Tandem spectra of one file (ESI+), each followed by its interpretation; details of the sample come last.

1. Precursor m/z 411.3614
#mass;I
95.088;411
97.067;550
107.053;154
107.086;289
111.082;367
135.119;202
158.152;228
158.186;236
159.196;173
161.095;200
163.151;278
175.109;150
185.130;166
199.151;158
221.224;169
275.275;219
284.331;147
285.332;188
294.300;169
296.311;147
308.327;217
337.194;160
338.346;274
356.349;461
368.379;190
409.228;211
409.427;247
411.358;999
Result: Ion formula C29H47O+; adduct and structure open. A better scan would help confirm this. tR 9.6 min.

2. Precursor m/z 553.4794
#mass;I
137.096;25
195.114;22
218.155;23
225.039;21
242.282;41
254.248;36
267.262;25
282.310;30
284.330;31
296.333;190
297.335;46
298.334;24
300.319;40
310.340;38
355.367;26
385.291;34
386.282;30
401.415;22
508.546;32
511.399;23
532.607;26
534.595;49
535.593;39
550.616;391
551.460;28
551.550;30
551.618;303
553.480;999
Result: Tentative composition C32H66NaO5+. This ion alone may not settle the call. tR 9.7 min.

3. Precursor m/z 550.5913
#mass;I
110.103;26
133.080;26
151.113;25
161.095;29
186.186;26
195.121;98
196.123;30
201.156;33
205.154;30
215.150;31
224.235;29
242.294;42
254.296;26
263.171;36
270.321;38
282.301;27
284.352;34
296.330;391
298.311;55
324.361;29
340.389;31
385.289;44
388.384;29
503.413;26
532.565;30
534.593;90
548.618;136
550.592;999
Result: Tentative composition C37H76NO+. A better scan would help confirm this. Confidence 0.81. tR 9.7 min.
Peak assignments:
- 186.186 C11H24NO+
- 296.330 C20H42N+
- 298.311 C19H40NO+
- 324.361 C22H46N+
- 550.592 C37H76NO+ precursor

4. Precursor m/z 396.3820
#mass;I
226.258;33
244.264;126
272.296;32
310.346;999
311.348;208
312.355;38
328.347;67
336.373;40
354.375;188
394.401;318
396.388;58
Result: Tentative composition C25H50NO2+. A better scan would help confirm this. Confidence 0.82. tR 9.7 min.
Peak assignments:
- 244.264 C15H34NO+
- 310.346 C21H44N+ loss of C4H6O2
- 396.388 C25H50NO2+ precursor

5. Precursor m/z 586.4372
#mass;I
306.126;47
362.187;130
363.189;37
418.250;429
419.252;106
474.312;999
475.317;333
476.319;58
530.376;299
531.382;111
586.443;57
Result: C36H61NO3P+; most likely C36H60NO3P as [M+H]+. No structure assigned. Class: Benzene and substituted derivatives. Confidence 0.83. tR 9.7 min.
Ranked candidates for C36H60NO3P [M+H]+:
- 11% CCCCN(CCCC)P(=O)(Oc1ccc(C(C)(C)C)cc1C(C)(C)C)Oc1ccc(C(C)(C)C)cc1C(C)(C)C (in silico)
- 3% CC(C)(C)c1cc(C(C)(C)C)c(OP(N)(=O)Oc2c(C(C)(C)C)cc(C(C)(C)C)cc2C(C)(C)C)c(C(C)(C)C)c1 (in silico)
- 86% none of these
Peak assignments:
- 306.126 C16H21NO3P+
- 362.187 C20H29NO3P+
- 418.250 C24H37NO3P+
- 474.312 C28H45NO3P+
- 530.376 C32H53NO3P+ loss of C4H8
- 586.443 C36H61NO3P+ precursor

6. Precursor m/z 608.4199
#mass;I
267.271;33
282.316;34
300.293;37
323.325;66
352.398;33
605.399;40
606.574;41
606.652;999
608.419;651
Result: Tentative composition C36H60NNaO3P+. This ion alone may not settle the call. tR 9.7 min.

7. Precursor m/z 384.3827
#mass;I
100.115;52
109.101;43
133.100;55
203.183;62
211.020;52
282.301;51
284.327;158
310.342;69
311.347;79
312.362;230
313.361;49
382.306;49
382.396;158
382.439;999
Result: Ion formula C24H50NO2+; adduct and structure open. Much of the strong signal is not assigned to this ion. tR 9.7 min.

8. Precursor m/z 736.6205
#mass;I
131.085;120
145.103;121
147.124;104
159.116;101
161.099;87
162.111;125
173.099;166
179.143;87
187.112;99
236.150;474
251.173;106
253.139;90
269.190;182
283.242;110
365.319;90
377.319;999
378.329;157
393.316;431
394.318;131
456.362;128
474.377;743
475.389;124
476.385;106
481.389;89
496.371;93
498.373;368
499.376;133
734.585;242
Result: Small ions: 159.116 C12H15+, 147.124 C5H15N4O+, 131.085 C10H11+. tR 9.8 min.

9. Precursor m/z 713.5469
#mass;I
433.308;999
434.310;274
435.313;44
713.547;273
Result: Tentative composition C46H74NaO4+. Class: Steroids and steroid derivatives. Confidence 0.63. tR 9.8 min.
Ranked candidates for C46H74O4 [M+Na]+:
- 30% CCCCCC=CCC=CCCCCCCCC(=O)OC1CCC2(C)C3CCC4(C)C(C(C)C=CC(C)C(C)C)CCC4C34C=CC2(C1)OO4
- 6% Erinarol B, CCCCCC=CCC=CCCCCCCCC(=O)OC1C2=C3CCC(C(C)C=CC(C)C(C)C)C3(C)CCC2C2(C)CCC(O)CC23OC13
- 3% CCCCCC=CCC=CCCCCCCCC(=O)OC1CCC2(C)C3CCC4(C)C(CCC4C(C)C=CC(C)C(C)C)C3=CC(=O)C2(O)C1 (in silico)
- 61% none of these

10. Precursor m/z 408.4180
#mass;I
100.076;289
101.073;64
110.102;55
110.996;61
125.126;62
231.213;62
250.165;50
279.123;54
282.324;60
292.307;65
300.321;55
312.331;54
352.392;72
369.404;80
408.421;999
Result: Tentative composition C27H54NO+. A better scan would help confirm this. tR 9.8 min.

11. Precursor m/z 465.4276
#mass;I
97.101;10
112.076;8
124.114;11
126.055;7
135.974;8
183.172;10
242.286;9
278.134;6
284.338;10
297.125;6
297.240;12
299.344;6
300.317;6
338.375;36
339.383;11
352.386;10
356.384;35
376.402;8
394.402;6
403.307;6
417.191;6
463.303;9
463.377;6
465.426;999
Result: Small ions: 112.076 C6H10NO+, 97.101 C7H13+. tR 9.9 min.

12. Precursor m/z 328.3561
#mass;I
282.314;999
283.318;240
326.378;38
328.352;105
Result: C21H46NO+; most likely C21H45NO as [M+H]+. No structure assigned. A better scan would help confirm this. Confidence 0.84. tR 10.0 min.
Peak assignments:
- 282.314 C19H40N+ loss of C2H6O

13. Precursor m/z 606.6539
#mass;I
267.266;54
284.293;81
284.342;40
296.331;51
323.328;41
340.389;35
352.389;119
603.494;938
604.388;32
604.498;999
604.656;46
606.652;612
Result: Reads as siloxane background ion. A better scan would help confirm this. Confidence 0.93. tR 10.0 min.

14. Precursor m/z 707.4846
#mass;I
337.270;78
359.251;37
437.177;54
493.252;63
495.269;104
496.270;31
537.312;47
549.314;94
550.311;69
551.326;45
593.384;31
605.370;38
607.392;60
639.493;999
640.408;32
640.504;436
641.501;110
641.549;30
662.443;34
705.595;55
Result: Tentative composition C42H68NaO7+. This ion alone may not settle the call. Confidence 0.58. tR 10.1 min.
Peak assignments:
- 337.270 C19H38NaO3+
- 640.504 C41H68O5+•

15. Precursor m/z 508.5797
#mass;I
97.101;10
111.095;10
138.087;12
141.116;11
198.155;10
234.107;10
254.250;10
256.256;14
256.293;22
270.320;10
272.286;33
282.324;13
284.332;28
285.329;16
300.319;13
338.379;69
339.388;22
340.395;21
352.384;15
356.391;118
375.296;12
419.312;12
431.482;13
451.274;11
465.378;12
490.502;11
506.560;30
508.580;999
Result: Tentative composition C35H74N+. tR 10.1 min.

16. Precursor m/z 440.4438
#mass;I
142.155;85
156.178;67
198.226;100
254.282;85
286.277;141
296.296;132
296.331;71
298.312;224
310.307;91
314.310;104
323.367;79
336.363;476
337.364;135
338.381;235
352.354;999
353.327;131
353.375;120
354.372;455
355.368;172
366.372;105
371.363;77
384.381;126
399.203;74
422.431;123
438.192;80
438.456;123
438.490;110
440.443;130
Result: Tentative composition C28H58NO2+. A better scan would help confirm this. tR 10.1 min.

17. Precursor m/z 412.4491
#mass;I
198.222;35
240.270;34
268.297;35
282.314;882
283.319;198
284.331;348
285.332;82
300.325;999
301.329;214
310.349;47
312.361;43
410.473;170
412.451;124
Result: Tentative composition C27H58NO+. Confidence 0.74. tR 10.2 min.
Peak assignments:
- 282.314 C19H40N+
- 284.331 C19H42N+
- 300.325 C19H42NO+
- 310.349 C21H44N+
- 312.361 C21H46N+
- 412.451 C27H58NO+ precursor

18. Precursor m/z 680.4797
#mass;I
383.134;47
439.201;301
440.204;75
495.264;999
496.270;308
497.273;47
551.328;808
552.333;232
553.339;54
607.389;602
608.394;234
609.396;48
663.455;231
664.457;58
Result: [M+NH4]+ of C42H63O4P, probably Tris(2,4-di-tert-butylphenyl)phosphate, CC(C)(C)c1ccc(OP(=O)(Oc2ccc(C(C)(C)C)cc2C(C)(C)C)Oc2ccc(C(C)(C)C)cc2C(C)(C)C)c(C(C)(C)C)c1. Class: Organic phosphoric acids and derivatives. Confidence 0.80. tR 10.3 min.
Ranked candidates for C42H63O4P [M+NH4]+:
- 80% Tris(2,4-di-tert-butylphenyl)phosphate, CC(C)(C)c1ccc(OP(=O)(Oc2ccc(C(C)(C)C)cc2C(C)(C)C)Oc2ccc(C(C)(C)C)cc2C(C)(C)C)c(C(C)(C)C)c1
- 20% none of these
Peak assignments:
- 439.201 C26H32O4P+
- 495.264 C30H40O4P+
- 551.328 C34H48O4P+
- 607.389 C38H56O4P+ loss of C4H11N
- 663.455 C42H64O4P+ loss of NH3

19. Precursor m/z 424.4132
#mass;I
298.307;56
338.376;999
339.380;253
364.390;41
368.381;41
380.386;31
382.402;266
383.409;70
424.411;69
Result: Tentative composition C27H54NO2+. A better scan would help confirm this. Confidence 0.70. tR 10.3 min.
Peak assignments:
- 338.376 C23H48N+ loss of C4H6O2
- 424.411 C27H54NO2+ precursor

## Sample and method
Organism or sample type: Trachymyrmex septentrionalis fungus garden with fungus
Mass spectrometer: maXis
Material: fungus garden
Extract: dichloromethane-methanol 2:1
Strain: JKS1884
Method: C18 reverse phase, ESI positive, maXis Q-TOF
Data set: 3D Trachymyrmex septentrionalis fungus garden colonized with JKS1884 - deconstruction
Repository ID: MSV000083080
